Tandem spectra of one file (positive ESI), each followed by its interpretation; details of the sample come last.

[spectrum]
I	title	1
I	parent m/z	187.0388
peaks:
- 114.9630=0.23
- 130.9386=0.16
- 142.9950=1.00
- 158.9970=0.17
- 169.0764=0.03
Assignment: Likely inorganic or metal-containing ion. This scan alone may not settle the call. (p = 0.78). Eluted at 66.3 min. Energy setting: 35.

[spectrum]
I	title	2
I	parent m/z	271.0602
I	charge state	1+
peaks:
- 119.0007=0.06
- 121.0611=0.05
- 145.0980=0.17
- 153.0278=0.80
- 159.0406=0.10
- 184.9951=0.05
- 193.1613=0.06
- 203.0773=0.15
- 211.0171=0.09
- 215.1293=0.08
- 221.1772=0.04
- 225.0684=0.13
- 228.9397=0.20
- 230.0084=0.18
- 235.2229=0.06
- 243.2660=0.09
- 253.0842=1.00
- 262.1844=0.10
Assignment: Ion formula probably C15H11O5+. This scan alone may not settle the call. Much of the strong signal is not assigned to this ion. Eluted at 66.6 min. Energy setting: 35.

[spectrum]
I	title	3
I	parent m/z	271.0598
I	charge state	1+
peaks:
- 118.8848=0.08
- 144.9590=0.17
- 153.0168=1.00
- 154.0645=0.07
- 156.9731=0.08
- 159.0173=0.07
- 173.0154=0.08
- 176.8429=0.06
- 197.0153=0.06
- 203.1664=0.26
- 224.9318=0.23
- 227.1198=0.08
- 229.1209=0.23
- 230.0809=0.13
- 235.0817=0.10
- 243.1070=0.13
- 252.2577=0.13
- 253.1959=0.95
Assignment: Ion formula probably C15H11O5+. This scan alone may not settle the call. Much of the strong signal is not assigned to this ion. Eluted at 66.6 min. Energy setting: 35.

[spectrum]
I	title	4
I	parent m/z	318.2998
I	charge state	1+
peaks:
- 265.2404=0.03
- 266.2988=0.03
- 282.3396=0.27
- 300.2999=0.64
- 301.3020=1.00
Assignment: Ion formula probably C18H40NO3+. Much of the strong signal is not assigned to this ion. Eluted at 66.7 min. Energy setting: 35.

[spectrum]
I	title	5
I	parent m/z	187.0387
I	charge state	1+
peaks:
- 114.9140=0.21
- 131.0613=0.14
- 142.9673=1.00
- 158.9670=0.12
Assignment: Likely inorganic or metal-containing ion. (p = 0.65). Eluted at 66.8 min. Energy setting: 35.

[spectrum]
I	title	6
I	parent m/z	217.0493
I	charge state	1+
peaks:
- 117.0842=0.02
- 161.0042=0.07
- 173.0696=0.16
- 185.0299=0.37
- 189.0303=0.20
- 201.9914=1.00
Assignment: Composition C12H9O4+; not identified further. This scan alone may not settle the call. Much of the strong signal is not assigned to this ion. Eluted at 67.5 min. Energy setting: 35.

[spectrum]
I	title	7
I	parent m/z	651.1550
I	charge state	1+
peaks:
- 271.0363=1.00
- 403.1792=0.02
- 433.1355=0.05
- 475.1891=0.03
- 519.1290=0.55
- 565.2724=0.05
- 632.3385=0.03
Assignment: Composition C29H31O17+; not identified further. This scan alone may not settle the call. Eluted at 67.6 min. Energy setting: 35.

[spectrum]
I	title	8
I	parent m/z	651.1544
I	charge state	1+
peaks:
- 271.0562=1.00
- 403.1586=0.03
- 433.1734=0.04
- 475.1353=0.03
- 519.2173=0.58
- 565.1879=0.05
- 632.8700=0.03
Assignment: Composition C29H31O17+; not identified further. This scan alone may not settle the call. Eluted at 67.7 min. Energy setting: 35.

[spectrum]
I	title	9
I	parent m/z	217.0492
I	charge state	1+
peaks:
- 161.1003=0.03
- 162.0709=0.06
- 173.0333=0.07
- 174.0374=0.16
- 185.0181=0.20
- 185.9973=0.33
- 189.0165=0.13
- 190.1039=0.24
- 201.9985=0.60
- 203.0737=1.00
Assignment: Composition C12H9O4+; not identified further. This scan alone may not settle the call. Much of the strong signal is not assigned to this ion. Eluted at 67.7 min. Energy setting: 35.

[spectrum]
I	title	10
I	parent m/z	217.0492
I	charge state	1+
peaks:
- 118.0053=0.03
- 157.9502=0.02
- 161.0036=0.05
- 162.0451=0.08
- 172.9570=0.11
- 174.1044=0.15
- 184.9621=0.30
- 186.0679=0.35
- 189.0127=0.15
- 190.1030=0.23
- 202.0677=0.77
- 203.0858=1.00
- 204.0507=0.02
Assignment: Composition C12H9O4+; not identified further. This scan alone may not settle the call. Much of the strong signal is not assigned to this ion. Eluted at 67.8 min. Energy setting: 35.

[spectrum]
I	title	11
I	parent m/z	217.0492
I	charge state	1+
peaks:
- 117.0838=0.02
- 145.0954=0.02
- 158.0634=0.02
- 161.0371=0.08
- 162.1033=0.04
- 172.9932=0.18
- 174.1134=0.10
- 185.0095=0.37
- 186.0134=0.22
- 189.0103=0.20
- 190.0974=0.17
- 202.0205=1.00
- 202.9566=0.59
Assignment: Composition C12H9O4+; not identified further. This scan alone may not settle the call. Much of the strong signal is not assigned to this ion. Eluted at 67.9 min. Energy setting: 35.

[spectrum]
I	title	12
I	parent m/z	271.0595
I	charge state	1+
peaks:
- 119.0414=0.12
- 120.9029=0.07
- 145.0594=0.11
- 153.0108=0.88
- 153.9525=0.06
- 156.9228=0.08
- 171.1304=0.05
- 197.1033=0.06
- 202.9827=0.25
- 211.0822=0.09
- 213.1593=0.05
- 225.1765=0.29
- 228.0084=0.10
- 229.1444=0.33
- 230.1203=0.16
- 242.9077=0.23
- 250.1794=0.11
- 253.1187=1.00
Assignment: Composition C15H11O5+; not identified further. May be an in-source fragment. Much of the strong signal is not assigned to this ion. Eluted at 67.9 min. Energy setting: 35.

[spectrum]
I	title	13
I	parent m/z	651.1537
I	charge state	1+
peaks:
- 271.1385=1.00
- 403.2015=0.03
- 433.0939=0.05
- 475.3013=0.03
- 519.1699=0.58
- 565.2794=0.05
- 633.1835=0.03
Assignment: Composition C29H31O17+; not identified further. This scan alone may not settle the call. Eluted at 68.1 min. Energy setting: 35.

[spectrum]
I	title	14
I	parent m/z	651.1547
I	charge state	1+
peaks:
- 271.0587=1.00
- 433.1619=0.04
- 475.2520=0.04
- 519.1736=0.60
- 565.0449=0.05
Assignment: Composition C29H31O17+; not identified further. This scan alone may not settle the call. Eluted at 68.1 min. Energy setting: 35.

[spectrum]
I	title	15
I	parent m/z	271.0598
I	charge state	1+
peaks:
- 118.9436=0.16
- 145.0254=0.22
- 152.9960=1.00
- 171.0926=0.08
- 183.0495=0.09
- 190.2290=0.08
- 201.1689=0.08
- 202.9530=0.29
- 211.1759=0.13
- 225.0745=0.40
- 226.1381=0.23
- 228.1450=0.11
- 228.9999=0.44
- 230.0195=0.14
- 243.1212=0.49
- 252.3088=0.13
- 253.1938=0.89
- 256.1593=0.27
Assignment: Composition C15H11O5+; not identified further. May be an in-source fragment. Much of the strong signal is not assigned to this ion. Eluted at 68.2 min. Energy setting: 35.

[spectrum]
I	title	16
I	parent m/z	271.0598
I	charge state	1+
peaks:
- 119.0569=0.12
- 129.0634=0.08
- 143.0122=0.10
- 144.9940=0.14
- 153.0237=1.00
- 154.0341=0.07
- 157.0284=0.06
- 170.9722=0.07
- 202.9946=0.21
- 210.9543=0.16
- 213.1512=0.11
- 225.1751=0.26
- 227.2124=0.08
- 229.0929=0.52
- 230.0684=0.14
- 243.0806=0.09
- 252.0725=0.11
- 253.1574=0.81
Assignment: Ion formula probably C15H11O5+. Much of the strong signal is not assigned to this ion. Eluted at 68.7 min. Energy setting: 35.

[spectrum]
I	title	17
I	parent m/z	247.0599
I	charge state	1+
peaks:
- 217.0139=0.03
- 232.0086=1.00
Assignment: Ion formula probably C13H11O5+. Much of the strong signal is not assigned to this ion. Eluted at 70.9 min. Energy setting: 35.

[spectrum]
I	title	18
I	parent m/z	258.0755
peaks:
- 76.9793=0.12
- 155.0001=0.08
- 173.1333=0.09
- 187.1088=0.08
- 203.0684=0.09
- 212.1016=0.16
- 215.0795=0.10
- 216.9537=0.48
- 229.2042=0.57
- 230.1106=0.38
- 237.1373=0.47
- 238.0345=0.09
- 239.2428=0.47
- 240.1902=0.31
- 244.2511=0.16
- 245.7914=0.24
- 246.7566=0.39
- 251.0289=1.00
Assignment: Ion formula probably C14H12NO4+. Another ion of the same compound would help confirm this. Much of the strong signal is not assigned to this ion. Eluted at 71.3 min. Energy setting: 35.

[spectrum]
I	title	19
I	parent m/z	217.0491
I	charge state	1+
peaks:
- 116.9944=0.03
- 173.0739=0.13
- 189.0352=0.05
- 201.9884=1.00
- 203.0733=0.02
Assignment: Ion formula probably C12H9O4+. This scan alone may not settle the call. Much of the strong signal is not assigned to this ion. Eluted at 71.5 min. Energy setting: 35.

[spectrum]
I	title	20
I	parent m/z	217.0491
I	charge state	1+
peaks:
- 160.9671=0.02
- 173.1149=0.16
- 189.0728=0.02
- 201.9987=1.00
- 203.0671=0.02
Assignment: Ion formula probably C12H9O4+. This scan alone may not settle the call. Much of the strong signal is not assigned to this ion. Eluted at 71.6 min. Energy setting: 35.

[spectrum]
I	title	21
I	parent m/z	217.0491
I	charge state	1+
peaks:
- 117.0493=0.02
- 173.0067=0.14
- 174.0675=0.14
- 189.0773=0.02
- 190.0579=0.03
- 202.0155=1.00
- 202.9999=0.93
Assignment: Ion formula probably C12H9O4+. This scan alone may not settle the call. Much of the strong signal is not assigned to this ion. Eluted at 71.6 min. Energy setting: 35.

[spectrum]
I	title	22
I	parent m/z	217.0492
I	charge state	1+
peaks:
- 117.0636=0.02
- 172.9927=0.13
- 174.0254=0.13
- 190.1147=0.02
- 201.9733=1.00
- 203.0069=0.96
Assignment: Ion formula probably C12H9O4+. This scan alone may not settle the call. Much of the strong signal is not assigned to this ion. Eluted at 71.7 min. Energy setting: 35.

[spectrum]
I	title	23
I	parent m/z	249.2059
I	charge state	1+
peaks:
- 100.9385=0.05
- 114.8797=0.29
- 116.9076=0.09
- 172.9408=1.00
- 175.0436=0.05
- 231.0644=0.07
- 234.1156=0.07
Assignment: Likely inorganic or metal-containing ion. This scan alone may not settle the call. (p = 0.78). Eluted at 72.4 min. Energy setting: 35.

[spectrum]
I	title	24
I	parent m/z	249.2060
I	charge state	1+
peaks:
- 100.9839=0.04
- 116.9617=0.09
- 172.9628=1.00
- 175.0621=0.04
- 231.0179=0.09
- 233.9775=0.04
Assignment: Likely inorganic or metal-containing ion. This scan alone may not settle the call. (p = 0.78). Eluted at 72.4 min. Energy setting: 35.

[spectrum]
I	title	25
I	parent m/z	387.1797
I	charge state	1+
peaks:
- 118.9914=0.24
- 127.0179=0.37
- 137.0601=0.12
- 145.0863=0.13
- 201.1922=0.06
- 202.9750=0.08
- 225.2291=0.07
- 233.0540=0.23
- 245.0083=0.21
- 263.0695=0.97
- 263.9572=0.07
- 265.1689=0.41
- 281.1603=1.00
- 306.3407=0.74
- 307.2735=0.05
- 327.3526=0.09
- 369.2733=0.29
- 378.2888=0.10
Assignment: No confident formula. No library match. Eluted at 72.7 min. Energy setting: 35.

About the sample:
Listed for the study as a whole: Petroselinum crispum, blank sample
MS platform: LTQ-FT (Thermo Fisher Scientific)
Sample metadata: organism: Petroselinum crispum; cultivar: Paramount; tissue: shoot; treatment: cultivation shelf grown, 34S labeled
Study: LC-MS analysis of parsley
